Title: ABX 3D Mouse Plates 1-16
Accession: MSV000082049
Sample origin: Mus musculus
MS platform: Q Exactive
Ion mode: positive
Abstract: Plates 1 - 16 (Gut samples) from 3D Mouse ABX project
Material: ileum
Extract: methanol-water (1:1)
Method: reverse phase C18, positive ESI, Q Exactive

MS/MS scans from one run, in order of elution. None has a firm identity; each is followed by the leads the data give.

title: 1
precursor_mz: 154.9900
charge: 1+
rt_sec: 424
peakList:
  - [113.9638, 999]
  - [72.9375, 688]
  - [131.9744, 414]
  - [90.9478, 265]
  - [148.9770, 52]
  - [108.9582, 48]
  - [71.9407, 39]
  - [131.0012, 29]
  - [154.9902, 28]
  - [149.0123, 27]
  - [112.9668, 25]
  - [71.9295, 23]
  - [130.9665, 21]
Likely inorganic or metal-containing ion.

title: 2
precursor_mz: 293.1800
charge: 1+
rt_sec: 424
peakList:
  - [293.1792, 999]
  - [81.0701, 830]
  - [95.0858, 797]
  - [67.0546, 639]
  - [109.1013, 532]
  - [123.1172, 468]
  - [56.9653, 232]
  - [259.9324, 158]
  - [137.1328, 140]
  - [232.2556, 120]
Small ions: 137.1328 C10H17+, 123.1172 C9H15+, 109.1013 C8H13+, 95.0858 C7H11+, 81.0701 C6H9+, 67.0546 C5H7+. Formula candidates: C15H25N4S+ (score 0.23, explains 78%).

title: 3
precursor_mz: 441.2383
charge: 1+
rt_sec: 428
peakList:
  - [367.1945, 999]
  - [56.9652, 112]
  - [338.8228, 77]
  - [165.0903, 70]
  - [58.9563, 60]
Best ion formula, uncertain: C25H33N2O5+. Much of the strong signal is not assigned to this ion.
